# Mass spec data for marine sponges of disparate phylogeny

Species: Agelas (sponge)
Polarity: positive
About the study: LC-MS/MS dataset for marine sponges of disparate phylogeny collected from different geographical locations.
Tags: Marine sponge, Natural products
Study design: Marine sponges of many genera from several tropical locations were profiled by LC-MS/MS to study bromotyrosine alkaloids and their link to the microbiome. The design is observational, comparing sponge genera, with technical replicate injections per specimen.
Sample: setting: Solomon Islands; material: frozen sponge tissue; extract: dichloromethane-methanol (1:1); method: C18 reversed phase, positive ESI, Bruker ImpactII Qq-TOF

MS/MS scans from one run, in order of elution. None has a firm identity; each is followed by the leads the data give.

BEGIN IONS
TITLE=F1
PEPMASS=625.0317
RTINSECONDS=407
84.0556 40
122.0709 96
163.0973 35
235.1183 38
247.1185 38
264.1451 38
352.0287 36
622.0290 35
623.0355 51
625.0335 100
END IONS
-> Small ions: 122.0709 C6H8N3+, 84.0556 C3H6N3+.

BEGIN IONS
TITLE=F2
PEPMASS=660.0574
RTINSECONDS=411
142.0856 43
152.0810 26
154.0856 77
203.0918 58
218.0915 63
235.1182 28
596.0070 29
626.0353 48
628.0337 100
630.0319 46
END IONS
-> Mass differences fit CH4O to 628.0337. Small ions: 152.0810 C7H10N3O+.

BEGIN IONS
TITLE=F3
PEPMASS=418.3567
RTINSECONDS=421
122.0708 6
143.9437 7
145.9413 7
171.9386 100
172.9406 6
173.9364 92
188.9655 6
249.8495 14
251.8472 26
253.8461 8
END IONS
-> Small ions: 122.0708 C6H8N3+.

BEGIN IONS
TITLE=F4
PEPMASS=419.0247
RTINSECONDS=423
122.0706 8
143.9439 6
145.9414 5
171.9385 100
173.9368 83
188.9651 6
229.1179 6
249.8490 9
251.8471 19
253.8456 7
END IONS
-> Reads as inorganic or metal-containing ion. (p = 0.80)

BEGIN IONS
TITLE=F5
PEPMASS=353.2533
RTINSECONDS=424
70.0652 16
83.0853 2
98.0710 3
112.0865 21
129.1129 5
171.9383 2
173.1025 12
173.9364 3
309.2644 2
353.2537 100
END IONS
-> Mass differences fit CO2 to 309.2644. Small ions: 173.1025 C6H13N4O2+, 129.1129 C5H13N4+, 112.0865 C5H10N3+, 98.0710 C4H8N3+, 83.0853 C6H11+, 70.0652 C4H8N+. Commonly read as 70.0652 (proline immonium), though other structures fit. Tentative formulas, best first: C18H33N4O3+ (75% of fragment height).

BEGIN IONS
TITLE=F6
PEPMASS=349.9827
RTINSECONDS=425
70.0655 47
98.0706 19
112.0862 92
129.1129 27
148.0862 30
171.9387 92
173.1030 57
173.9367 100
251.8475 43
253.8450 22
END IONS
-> Small ions: 148.0862 C8H10N3+, 129.1129 C5H13N4+, 112.0862 C5H10N3+, 98.0706 C4H8N3+, 70.0655 C4H8N+. Commonly read as 70.0655 (proline immonium), though other structures fit.

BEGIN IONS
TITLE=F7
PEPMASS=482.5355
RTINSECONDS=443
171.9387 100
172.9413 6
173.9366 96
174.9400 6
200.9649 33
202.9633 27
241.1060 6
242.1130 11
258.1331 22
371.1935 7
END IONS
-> Reads as inorganic or metal-containing ion. (p = 0.80)

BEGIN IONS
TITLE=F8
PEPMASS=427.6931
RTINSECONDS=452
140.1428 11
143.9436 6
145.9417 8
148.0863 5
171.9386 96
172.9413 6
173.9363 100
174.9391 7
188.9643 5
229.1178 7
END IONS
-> Reads as inorganic or metal-containing ion. (p = 0.65)

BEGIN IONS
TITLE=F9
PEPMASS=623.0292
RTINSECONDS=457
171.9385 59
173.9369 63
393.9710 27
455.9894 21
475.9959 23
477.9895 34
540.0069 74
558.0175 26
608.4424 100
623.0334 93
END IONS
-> No annotation.

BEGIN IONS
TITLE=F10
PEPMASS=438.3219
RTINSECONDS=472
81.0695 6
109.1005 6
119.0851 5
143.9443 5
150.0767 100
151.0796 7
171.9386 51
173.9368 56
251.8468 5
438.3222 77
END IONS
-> Small ions: 119.0851 C9H11+, 109.1005 C8H13+, 81.0695 C6H9+.

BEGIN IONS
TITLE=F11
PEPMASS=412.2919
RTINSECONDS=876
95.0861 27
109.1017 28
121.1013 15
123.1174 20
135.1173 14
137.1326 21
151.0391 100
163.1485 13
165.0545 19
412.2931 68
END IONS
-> Tentative composition C27H39O3+. The selected precursor is its M+1 isotope peak. (p = 0.75)

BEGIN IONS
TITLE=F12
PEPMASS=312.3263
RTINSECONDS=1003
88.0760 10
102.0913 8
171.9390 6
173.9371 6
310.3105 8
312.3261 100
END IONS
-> Likely formula C20H41NO ([M+H]+, ion C20H42NO+).

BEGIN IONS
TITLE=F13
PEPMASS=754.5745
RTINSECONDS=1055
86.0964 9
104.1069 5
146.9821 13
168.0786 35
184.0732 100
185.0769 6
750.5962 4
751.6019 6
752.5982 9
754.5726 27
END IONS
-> Tentative composition C43H81NO7P+. (p = 0.66).
Annotated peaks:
- 86.0964 C5H12N+
- 104.1069 C5H14NO+
- 168.0786 C5H15NO3P+
- 184.0732 C5H15NO4P+
- 754.5726 precursor

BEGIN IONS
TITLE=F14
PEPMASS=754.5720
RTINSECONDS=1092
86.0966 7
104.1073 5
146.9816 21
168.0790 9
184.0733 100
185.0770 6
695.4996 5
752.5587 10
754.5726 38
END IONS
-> Tentative composition C43H81NO7P+. (p = 0.66).
Annotated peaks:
- 86.0966 C5H12N+
- 104.1073 C5H14NO+
- 168.0790 C5H15NO3P+
- 184.0733 C5H15NO4P+
- 695.4996 C40H72O7P+
- 754.5726 precursor

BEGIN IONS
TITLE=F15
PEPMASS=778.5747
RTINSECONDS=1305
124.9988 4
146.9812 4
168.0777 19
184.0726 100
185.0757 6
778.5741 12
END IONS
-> Likely formula C45H80NO7P ([M+H]+, ion C45H81NO7P+). Likely class: Glycerophospholipids. (p = 0.82).
Annotated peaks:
- 168.0777 C5H15NO3P+
- 184.0726 C5H15NO4P+
- 778.5741 precursor

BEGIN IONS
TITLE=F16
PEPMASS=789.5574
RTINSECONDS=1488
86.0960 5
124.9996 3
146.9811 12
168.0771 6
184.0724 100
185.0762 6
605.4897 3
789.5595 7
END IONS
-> Tentative composition C44H80NNaO7P+. The selected precursor is its M+1 isotope peak. (p = 0.71)
